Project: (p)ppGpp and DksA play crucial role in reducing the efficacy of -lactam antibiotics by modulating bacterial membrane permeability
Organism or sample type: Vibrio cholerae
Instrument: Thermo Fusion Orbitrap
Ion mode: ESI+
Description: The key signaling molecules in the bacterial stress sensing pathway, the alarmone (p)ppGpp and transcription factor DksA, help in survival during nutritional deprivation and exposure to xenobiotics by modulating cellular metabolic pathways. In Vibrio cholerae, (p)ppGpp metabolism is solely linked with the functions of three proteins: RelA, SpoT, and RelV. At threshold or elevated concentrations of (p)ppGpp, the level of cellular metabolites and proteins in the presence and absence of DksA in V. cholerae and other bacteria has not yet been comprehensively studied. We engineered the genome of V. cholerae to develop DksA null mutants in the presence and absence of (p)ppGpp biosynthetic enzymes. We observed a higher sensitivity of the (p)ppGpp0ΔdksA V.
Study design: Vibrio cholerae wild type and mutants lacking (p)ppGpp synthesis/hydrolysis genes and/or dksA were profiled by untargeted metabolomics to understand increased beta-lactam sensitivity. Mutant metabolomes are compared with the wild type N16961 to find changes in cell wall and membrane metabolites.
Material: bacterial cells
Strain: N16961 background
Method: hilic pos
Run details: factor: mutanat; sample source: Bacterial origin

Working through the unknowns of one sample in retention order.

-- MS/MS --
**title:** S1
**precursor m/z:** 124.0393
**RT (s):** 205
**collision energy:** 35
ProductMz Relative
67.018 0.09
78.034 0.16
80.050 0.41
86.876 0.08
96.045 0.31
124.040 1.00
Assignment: [M+H]+ of C6H5NO2; a weak lead is nicotinic acid, O=C(O)c1cccnc1 or something close to it. Estimated probability 0.53.
Ranked candidates for C6H5NO2 [M+H]+: nicotinic acid, O=C(O)c1cccnc1, p=49%; Isonicotinic acid, O=C(O)c1ccncc1, p=14%; something else, p=37%
Peak assignments: 67.018 = C4H3O+ (loss of C2H3NO); 78.034 = C5H4N+ (loss of CH2O2); 80.050 = C5H6N+ (loss of CO2); 96.045 = C5H6NO+ (loss of CO); 124.040 = C6H6NO2+ (precursor)

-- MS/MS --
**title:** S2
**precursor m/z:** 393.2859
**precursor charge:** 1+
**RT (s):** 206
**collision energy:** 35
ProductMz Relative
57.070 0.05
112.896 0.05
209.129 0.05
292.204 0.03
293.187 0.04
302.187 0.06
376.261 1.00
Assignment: [M+NH4]+ of C21H33N3O3; a weak lead is CC(C)(C)C(=O)Nc1cc(NC(=O)C(C)(C)C)cc(NC(=O)C(C)(C)C)c1 or something close to it. Class: Benzene and substituted derivatives. Estimated probability 0.51.
Ranked candidates for C21H33N3O3 [M+NH4]+: CC(C)(C)C(=O)Nc1cc(NC(=O)C(C)(C)C)cc(NC(=O)C(C)(C)C)c1, p=36%; something else, p=64%
Peak assignments: 57.070 = C4H9+; 209.129 = C11H17N2O2+; 293.187 = C16H25N2O3+; 376.261 = C21H34N3O3+ (loss of NH3)

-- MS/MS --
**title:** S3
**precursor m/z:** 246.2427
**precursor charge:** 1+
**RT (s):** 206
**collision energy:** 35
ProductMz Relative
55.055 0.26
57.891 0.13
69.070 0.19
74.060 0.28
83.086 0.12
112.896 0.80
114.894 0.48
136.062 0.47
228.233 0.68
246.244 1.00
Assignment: Likely formula C14H31NO2 ([M+H]+, ion C14H32NO2+).

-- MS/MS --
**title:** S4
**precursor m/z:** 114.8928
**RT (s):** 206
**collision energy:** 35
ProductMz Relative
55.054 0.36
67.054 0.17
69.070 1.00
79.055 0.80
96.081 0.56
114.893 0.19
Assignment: Formula: undetermined. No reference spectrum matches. The spectrum may be mixed.

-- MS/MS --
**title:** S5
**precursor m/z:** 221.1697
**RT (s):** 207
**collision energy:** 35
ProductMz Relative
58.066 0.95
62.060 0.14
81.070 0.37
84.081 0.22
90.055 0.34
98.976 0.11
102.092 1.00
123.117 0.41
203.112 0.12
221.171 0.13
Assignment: Formula: undetermined. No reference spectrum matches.

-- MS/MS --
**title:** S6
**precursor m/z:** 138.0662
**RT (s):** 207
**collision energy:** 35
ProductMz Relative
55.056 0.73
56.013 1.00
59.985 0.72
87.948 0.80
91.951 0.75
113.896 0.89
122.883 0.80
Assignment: The ion is C6H8N3O+. This scan alone may not settle the call. Some main peaks are unassigned, so the spectrum may be mixed.

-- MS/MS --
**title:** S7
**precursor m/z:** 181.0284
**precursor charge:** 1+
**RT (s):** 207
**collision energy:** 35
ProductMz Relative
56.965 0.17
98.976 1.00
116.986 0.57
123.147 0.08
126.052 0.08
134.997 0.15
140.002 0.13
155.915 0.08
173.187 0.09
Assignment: Likely inorganic or metal-containing ion. Estimated probability 0.80.

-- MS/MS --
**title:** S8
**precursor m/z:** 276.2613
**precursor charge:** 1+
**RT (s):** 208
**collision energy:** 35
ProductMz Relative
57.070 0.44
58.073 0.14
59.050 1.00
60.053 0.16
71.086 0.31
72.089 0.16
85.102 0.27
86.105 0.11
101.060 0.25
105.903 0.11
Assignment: Likely formula C16H34O3 ([M+H]+, ion C16H35O3+). What was isolated is the M+1 isotope of that ion. Estimated probability 0.90.

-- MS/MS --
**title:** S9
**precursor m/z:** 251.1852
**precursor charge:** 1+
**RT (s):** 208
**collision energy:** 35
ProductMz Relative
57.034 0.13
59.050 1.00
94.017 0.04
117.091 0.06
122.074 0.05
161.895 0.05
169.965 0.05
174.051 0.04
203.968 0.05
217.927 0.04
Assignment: [M+H]+ of C12H26O5; a weak lead is Tetrapropylene glycol, CC(O)COC(C)COC(C)COC(C)CO or something close to it. Class: Organooxygen compounds. Estimated probability 0.51.
Ranked candidates for C12H26O5 [M+H]+: Tetrapropylene glycol, CC(O)COC(C)COC(C)COC(C)CO, p=38%; CC(O)COCC(C)OC(C)COCC(C)O, p=7%; 1-[2-[2-(2-hydroxypropoxy)propoxy]propoxy]propan-2-ol, CC(O)COCC(C)OCC(C)OCC(C)O, p=6%; 3-[3-[3-(3-hydroxypropoxy)propoxy]propoxy]propan-1-ol, OCCCOCCCOCCCOCCCO, p=4%; something else, p=45%
Peak assignments: 57.034 = C3H5O+; 59.050 = C3H7O+; 117.091 = C6H13O2+

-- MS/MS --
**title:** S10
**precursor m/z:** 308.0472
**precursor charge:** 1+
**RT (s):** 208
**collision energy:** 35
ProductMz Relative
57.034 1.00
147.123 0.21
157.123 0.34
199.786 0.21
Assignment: [M+K]+ of C10H12N4O5; a weak lead is Inosine, O=c1nc[nH]c2c1ncn2C1OC(CO)C(O)C1O or something close to it. What was isolated is the M+1 isotope of that ion. Estimated probability 0.66.

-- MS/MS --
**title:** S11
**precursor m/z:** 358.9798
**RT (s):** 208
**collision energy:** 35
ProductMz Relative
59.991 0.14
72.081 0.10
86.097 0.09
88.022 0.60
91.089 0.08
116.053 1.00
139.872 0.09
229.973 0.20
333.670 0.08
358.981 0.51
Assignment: Probably not a sample metabolite as such: aluminium adduct ion, AlC15H8O7S+. Estimated probability 0.62.

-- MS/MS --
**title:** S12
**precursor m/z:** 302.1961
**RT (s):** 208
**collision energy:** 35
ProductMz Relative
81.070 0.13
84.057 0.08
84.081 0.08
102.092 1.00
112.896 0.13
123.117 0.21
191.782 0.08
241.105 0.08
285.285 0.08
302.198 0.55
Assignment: [M+H]+ of C15H27NO5; best candidate, uncertain: CC1(C)CC(OC(=O)CCC(=O)O)CC(C)(C)N1CCO. Estimated probability 0.61.
Ranked candidates for C15H27NO5 [M+H]+: CC1(C)CC(OC(=O)CCC(=O)O)CC(C)(C)N1CCO, p=61%; CC1(C)CC(O)CC(C)(C)N1CCOC(=O)CCC(=O)O, p=5%; CCON1C(C)(C)CC(OC(=O)CCC(=O)O)CC1(C)C, p=4%; CC(O)N1C(C)(C)CC(OC(=O)CCC(=O)O)CC1(C)C, p=3%; something else, p=27%
Peak assignments: 81.070 = C6H9+; 84.081 = C5H10N+; 102.092 = C5H12NO+; 123.117 = C9H15+; 302.198 = C15H28NO5+ (precursor)

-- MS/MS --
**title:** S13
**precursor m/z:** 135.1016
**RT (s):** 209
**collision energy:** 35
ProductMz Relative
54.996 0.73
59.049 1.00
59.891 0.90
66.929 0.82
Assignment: Likely formula C6H14O3 ([M+H]+, ion C6H15O3+). Some main peaks are unassigned, so the spectrum may be mixed.

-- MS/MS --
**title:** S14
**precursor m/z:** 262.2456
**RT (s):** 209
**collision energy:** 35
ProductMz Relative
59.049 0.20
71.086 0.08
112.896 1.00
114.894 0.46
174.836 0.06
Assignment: The ion is C15H33O3+. What was isolated is the M+1 isotope of that ion. The spectrum may be mixed.

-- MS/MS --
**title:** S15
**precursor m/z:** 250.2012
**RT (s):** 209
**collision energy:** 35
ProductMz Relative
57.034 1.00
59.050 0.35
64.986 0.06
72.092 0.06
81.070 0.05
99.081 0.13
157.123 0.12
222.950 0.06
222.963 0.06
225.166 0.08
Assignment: Best ion formula, uncertain: C12H28NO4+. Estimated probability 0.67.
Ranked candidates for C12H24O4 [M+NH4]+: C=CCOCC(C)OCC(C)OCC(C)O, p=31%; 2-[2-(2-prop-2-enoxypropoxy)propoxy]propan-1-ol, C=CCOC(C)COC(C)COC(C)CO, p=5%; something else, p=64%
Peak assignments: 57.034 = C3H5O+; 59.050 = C3H7O+; 81.070 = C6H9+; 99.081 = C6H11O+; 157.123 = C9H17O2+ (loss of C3H11NO2)

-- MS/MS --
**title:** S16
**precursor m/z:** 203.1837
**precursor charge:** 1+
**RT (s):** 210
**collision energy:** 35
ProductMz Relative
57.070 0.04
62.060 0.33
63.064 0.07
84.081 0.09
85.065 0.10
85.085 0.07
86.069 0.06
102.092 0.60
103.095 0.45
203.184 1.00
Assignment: The ion is C11H24NO2+. Class: Piperidines. What was isolated is the M+1 isotope of that ion. Estimated probability 0.98.

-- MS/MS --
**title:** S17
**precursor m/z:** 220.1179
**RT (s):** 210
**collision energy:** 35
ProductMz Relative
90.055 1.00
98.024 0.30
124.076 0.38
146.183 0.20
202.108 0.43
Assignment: [M+H]+ of C9H17NO5; best candidate, uncertain: pantothenic acid, CC(C)(CO)C(O)C(=O)NCCC(=O)O. Estimated probability 0.57.
Ranked candidates for C9H17NO5 [M+H]+: pantothenic acid, CC(C)(CO)C(O)C(=O)NCCC(=O)O, p=57%; something else, p=43%
Peak assignments: 90.055 = C3H8NO2+; 98.024 = C4H4NO2+; 124.076 = C7H10NO+ (loss of C2H8O4); 202.108 = C9H16NO4+ (loss of H2O)

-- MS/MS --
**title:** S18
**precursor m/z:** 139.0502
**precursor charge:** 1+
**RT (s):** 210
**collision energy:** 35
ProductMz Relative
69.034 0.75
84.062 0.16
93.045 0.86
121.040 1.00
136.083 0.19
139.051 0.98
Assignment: [M+H]+ of C6H6N2O2; a weak lead is Urocanic acid, O=C(O)C=Cc1cnc[nH]1 or something close to it. Estimated probability 0.53.
Ranked candidates for C6H6N2O2 [M+H]+: Urocanic acid, O=C(O)C=Cc1cnc[nH]1, p=49%; 2-aminonicotinic acid, Nc1ncccc1C(=O)O, p=7%; 4-aminonicotinic acid, Nc1ccncc1C(=O)O, p=6%; something else, p=38%
Peak assignments: 69.034 = C4H5O+ (loss of C2H2N2O); 93.045 = C5H5N2+ (loss of CH2O2); 121.040 = C6H5N2O+ (loss of H2O); 139.051 = C6H7N2O2+ (precursor)

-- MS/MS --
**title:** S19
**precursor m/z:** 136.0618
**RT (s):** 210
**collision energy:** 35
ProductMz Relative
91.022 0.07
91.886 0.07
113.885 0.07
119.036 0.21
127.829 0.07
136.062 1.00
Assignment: The ion is C5H6N5+.

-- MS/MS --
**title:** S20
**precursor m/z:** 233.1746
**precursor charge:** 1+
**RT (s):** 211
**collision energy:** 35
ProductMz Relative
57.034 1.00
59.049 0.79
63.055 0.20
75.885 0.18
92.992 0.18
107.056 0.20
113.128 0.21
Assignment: Best ion formula, uncertain: C12H25O4+. Estimated probability 0.88.
Peak assignments: 57.034 = C3H5O+; 59.049 = C3H7O+

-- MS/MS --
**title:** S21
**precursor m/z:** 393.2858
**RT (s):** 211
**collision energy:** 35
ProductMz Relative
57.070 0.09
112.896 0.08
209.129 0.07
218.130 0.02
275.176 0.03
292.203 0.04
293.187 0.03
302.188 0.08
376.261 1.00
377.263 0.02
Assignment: [M+NH4]+ of C21H33N3O3; a weak lead is CC(C)(C)C(=O)Nc1cc(NC(=O)C(C)(C)C)cc(NC(=O)C(C)(C)C)c1 or something close to it. Class: Benzene and substituted derivatives. Estimated probability 0.51.
Ranked candidates for C21H33N3O3 [M+NH4]+: CC(C)(C)C(=O)Nc1cc(NC(=O)C(C)(C)C)cc(NC(=O)C(C)(C)C)c1, p=36%; something else, p=64%
Peak assignments: 57.070 = C4H9+; 209.129 = C11H17N2O2+; 376.261 = C21H34N3O3+ (loss of NH3)

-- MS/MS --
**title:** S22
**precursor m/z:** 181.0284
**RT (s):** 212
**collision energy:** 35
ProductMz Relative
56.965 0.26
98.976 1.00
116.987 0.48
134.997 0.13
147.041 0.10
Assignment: Likely inorganic or metal-containing ion. Estimated probability 0.80.

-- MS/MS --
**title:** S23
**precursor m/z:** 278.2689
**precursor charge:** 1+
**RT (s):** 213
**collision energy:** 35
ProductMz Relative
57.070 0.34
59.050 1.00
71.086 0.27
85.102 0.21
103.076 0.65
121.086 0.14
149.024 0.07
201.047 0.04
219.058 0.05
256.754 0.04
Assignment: [M+NH4]+ of C15H32O3; a weak lead is 1-[2-(2-methoxyethoxy)ethoxy]decane, CCCCCCCCCCOCCOCCOC or something close to it. Class: Organooxygen compounds. Estimated probability 0.52.
Ranked candidates for C15H32O3 [M+NH4]+: 1-[2-(2-methoxyethoxy)ethoxy]decane, CCCCCCCCCCOCCOCCOC, p=52%; 2-(1-decoxypropan-2-yloxy)ethanol, CCCCCCCCCCOCC(C)OCCO, p=4%; something else, p=44%
Peak assignments: 57.070 = C4H9+; 59.050 = C3H7O+; 71.086 = C5H11+; 85.102 = C6H13+; 103.076 = C5H11O2+; 121.086 = C5H13O3+

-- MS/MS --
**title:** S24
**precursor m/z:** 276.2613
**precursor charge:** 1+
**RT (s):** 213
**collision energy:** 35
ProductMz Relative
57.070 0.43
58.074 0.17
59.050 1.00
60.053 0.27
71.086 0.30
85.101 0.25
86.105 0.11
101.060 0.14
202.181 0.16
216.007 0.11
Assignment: Likely formula C16H34O3 ([M+H]+, ion C16H35O3+). What was isolated is the M+1 isotope of that ion. Estimated probability 0.88.

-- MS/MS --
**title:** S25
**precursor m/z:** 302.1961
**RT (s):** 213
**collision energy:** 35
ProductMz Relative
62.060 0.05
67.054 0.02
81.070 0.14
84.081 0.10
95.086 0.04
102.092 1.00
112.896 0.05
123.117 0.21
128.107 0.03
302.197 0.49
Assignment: [M+H]+ of C15H27NO5; best candidate, uncertain: CC1(C)CC(OC(=O)CCC(=O)O)CC(C)(C)N1CCO. Estimated probability 0.64.
Ranked candidates for C15H27NO5 [M+H]+: CC1(C)CC(OC(=O)CCC(=O)O)CC(C)(C)N1CCO, p=64%; CC1(C)CC(O)CC(C)(C)N1CCOC(=O)CCC(=O)O, p=5%; CCON1C(C)(C)CC(OC(=O)CCC(=O)O)CC1(C)C, p=4%; CC(O)N1C(C)(C)CC(OC(=O)CCC(=O)O)CC1(C)C, p=3%; something else, p=24%
Peak assignments: 62.060 = C2H8NO+; 81.070 = C6H9+; 84.081 = C5H10N+; 102.092 = C5H12NO+; 123.117 = C9H15+; 302.197 = C15H28NO5+ (precursor)

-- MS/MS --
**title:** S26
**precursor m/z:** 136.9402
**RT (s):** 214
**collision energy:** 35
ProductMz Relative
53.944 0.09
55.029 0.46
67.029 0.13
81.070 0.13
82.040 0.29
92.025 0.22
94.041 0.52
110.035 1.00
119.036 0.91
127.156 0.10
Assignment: Formula: undetermined. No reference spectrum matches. The spectrum may be mixed.

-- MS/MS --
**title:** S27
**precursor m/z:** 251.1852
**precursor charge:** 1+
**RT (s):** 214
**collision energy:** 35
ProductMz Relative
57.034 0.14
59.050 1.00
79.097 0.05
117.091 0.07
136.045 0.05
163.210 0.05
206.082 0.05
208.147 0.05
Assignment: [M+H]+ of C12H26O5; a weak lead is Tetrapropylene glycol, CC(O)COC(C)COC(C)COC(C)CO or something close to it. Class: Organooxygen compounds. Estimated probability 0.51.
Ranked candidates for C12H26O5 [M+H]+: Tetrapropylene glycol, CC(O)COC(C)COC(C)COC(C)CO, p=38%; CC(O)COCC(C)OC(C)COCC(C)O, p=7%; 1-[2-[2-(2-hydroxypropoxy)propoxy]propoxy]propan-2-ol, CC(O)COCC(C)OCC(C)OCC(C)O, p=6%; 3-[3-[3-(3-hydroxypropoxy)propoxy]propoxy]propan-1-ol, OCCCOCCCOCCCOCCCO, p=4%; something else, p=45%
Peak assignments: 57.034 = C3H5O+; 59.050 = C3H7O+; 117.091 = C6H13O2+

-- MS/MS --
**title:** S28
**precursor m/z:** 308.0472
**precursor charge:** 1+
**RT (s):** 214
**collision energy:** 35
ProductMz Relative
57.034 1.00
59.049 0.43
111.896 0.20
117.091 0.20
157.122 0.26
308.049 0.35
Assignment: [M+K]+ of C10H12N4O5; a weak lead is Inosine, O=c1nc[nH]c2c1ncn2C1OC(CO)C(O)C1O or something close to it. What was isolated is the M+1 isotope of that ion. Estimated probability 0.58.

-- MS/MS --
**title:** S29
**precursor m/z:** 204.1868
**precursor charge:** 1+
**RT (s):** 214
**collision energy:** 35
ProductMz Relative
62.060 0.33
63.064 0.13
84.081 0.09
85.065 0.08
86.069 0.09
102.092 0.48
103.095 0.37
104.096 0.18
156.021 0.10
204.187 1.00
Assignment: Best ion formula, uncertain: C11H24NO2+. What was isolated is the M+2 isotope of that ion.

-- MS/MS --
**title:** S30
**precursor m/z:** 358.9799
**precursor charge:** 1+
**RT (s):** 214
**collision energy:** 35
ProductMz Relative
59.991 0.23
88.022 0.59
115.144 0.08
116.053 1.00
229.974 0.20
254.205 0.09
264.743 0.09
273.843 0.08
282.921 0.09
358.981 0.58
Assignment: Probably not a sample metabolite as such: aluminium adduct ion, AlC15H8O7S+. Estimated probability 0.62.

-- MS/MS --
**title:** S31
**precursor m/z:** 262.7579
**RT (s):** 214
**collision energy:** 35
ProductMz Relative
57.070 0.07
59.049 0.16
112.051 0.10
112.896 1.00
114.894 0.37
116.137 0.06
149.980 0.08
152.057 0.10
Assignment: Formula: undetermined. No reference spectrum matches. The spectrum may be mixed.

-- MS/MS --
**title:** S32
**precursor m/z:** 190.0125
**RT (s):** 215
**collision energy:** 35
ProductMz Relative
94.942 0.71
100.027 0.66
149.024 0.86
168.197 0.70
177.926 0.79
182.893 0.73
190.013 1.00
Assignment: The ion is C5H5KN5O+. Another ion of the same compound would help confirm this. Some main peaks are unassigned, so the spectrum may be mixed.

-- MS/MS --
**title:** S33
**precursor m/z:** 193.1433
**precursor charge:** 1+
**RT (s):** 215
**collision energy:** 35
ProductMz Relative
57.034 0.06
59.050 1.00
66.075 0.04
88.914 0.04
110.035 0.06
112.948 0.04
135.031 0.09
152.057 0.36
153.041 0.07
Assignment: Likely formula C9H20O4 ([M+H]+, ion C9H21O4+). Class: Organooxygen compounds. Estimated probability 0.83.
Ranked candidates for C9H20O4 [M+H]+: 2-[2-(2-hydroxypropoxy)propoxy]propan-1-ol, CC(O)COC(C)COC(C)CO, p=9%; 1-[2-(2-hydroxypropoxy)propoxy]propan-2-ol, CC(O)COCC(C)OCC(C)O, p=4%; something else, p=87%
Peak assignments: 57.034 = C3H5O+; 59.050 = C3H7O+

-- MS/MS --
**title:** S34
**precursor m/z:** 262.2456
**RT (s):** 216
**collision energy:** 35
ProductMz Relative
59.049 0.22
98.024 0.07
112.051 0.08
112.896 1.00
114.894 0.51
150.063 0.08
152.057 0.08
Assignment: The ion is C15H33O3+. What was isolated is the M+1 isotope of that ion. The spectrum may be mixed.
